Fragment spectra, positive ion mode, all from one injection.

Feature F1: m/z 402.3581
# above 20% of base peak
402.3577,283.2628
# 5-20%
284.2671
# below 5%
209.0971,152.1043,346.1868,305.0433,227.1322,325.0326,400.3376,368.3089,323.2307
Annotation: Tentative composition C23H48NO4+. (p = 0.66). tR 362 s.
Fragment ions: m/z 402.3577 C23H48NO4+ (precursor) | m/z 283.2628 C18H35O2+

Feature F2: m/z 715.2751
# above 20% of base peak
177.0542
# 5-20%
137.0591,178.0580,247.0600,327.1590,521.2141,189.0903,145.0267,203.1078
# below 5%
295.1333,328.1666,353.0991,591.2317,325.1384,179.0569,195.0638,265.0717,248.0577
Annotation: [M+H]+ of C40H42O12, probably COc1cc(C=CC(=O)OCC(Cc2ccc(O)c(OC)c2)C(COC(=O)C=Cc2ccc(O)c(OC)c2)Cc2ccc(O)c(OC)c2)ccc1O. Class: Dibenzylbutane lignans. (p = 0.72). tR 321 s.
Ranked candidates for C40H42O12 [M+H]+: COc1cc(C=CC(=O)OCC(Cc2ccc(O)c(OC)c2)C(COC(=O)C=Cc2ccc(O)c(OC)c2)Cc2ccc(O)c(OC)c2)ccc1O 0.72 | COc1ccc(C=CC(=O)OCC(Cc2ccc(O)c(OC)c2)C(COC(=O)C=Cc2ccc(O)c(OC)c2)Cc2ccc(O)c(OC)c2)cc1O 0.04 | something else 0.24
Fragment ions: m/z 353.0991 C20H17O6+ | m/z 327.1590 C20H23O4+ | m/z 295.1333 C19H19O3+ | m/z 247.0600 C13H11O5+ | m/z 203.1078 C13H15O2+ | m/z 189.0903 C12H13O2+ | m/z 177.0542 C10H9O3+ feruloyl acylium | m/z 137.0591 C8H9O2+ from *Cc1ccc(O)c(OC)c1

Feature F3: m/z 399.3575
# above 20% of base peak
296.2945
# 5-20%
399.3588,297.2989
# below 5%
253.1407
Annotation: [M+H]+ of C23H46N2O3; probably pendecamaine, CCCCCCCCCCCCCCCC(=O)NCCC[N+](C)(C)CC(=O)[O-] or a near isomer. Class: Carboxylic acids and derivatives. (p = 0.80). tR 350 s.
Ranked candidates for C23H46N2O3 [M+H]+: pendecamaine, CCCCCCCCCCCCCCCC(=O)NCCC[N+](C)(C)CC(=O)[O-] 0.80 | something else 0.20
Fragment ions: m/z 399.3588 C23H47N2O3+ (precursor) | m/z 296.2945 C19H38NO+

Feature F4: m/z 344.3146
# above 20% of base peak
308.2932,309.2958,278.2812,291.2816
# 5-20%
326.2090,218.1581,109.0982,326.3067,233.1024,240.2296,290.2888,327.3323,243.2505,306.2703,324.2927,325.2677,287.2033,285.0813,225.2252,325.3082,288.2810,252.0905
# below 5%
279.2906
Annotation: Likely formula C20H41NO3 ([M+H]+, ion C20H42NO3+). tR 325 s.

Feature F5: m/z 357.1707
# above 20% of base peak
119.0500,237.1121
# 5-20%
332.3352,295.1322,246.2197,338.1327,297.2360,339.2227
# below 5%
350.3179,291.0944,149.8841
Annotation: Tentative composition C21H25O5+. (p = 0.54). tR 330 s.
Fragment ions: m/z 295.1322 C19H19O3+ | m/z 237.1121 C13H17O4+ | m/z 119.0500 C8H7O+

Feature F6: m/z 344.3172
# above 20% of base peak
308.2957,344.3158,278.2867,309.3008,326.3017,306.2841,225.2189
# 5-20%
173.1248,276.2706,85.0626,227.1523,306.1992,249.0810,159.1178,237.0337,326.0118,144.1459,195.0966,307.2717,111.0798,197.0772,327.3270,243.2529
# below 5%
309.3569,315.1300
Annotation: Likely formula C20H41NO3 ([M+H]+, ion C20H42NO3+). tR 324 s.

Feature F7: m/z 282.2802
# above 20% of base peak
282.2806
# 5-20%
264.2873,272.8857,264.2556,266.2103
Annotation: Tentative composition C18H36NO+. tR 330 s.

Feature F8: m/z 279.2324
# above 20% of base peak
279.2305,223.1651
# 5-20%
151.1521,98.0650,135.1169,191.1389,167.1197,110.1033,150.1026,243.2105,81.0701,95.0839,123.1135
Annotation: The ion is C18H31O2+. A better scan would help confirm this. tR 356 s.

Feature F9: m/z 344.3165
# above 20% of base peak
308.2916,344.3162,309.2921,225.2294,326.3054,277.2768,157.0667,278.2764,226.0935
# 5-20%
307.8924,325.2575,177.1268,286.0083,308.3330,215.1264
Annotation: The ion is C20H42NO3+. tR 325 s.

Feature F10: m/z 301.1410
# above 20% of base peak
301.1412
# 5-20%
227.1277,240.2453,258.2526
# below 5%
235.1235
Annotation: Tentative composition C16H22NaO4+. tR 375 s.

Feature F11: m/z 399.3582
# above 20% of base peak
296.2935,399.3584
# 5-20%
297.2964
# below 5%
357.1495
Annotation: [M+H]+ of C23H46N2O3; probably pendecamaine, CCCCCCCCCCCCCCCC(=O)NCCC[N+](C)(C)CC(=O)[O-] or a near isomer. Class: Carboxylic acids and derivatives. (p = 0.80). tR 351 s.
Ranked candidates for C23H46N2O3 [M+H]+: pendecamaine, CCCCCCCCCCCCCCCC(=O)NCCC[N+](C)(C)CC(=O)[O-] 0.80 | something else 0.20
Fragment ions: m/z 399.3584 C23H47N2O3+ (precursor) | m/z 296.2935 C19H38NO+

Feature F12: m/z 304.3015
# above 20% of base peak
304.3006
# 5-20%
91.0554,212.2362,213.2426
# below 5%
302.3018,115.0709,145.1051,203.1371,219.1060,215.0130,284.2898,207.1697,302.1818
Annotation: The ion is C21H38N+. A better scan would help confirm this. tR 339 s.

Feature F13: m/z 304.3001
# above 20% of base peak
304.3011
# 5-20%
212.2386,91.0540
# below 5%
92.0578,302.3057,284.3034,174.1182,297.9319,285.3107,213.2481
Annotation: The ion is C21H38N+. Class: Benzene and substituted derivatives. A better scan would help confirm this. (p = 0.97). tR 339 s.
Fragment ions: m/z 304.3011 C21H38N+ (precursor) | m/z 212.2386 C14H30N+ | m/z 91.0540 C7H7+

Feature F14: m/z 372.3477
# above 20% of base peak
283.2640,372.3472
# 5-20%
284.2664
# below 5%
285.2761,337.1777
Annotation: The ion is C22H46NO3+. A better scan would help confirm this. (p = 0.97). tR 369 s.
Fragment ions: m/z 372.3472 C22H46NO3+ (precursor) | m/z 283.2640 C18H35O2+

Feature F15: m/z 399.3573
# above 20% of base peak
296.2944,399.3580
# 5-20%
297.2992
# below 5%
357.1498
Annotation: [M+H]+ of C23H46N2O3; probably pendecamaine, CCCCCCCCCCCCCCCC(=O)NCCC[N+](C)(C)CC(=O)[O-] or a near isomer. Class: Carboxylic acids and derivatives. (p = 0.80). tR 352 s.
Ranked candidates for C23H46N2O3 [M+H]+: pendecamaine, CCCCCCCCCCCCCCCC(=O)NCCC[N+](C)(C)CC(=O)[O-] 0.80 | something else 0.20
Fragment ions: m/z 399.3580 C23H47N2O3+ (precursor) | m/z 296.2944 C19H38NO+

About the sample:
Sample origin: Homo sapiens
MS platform: maXis
Preparation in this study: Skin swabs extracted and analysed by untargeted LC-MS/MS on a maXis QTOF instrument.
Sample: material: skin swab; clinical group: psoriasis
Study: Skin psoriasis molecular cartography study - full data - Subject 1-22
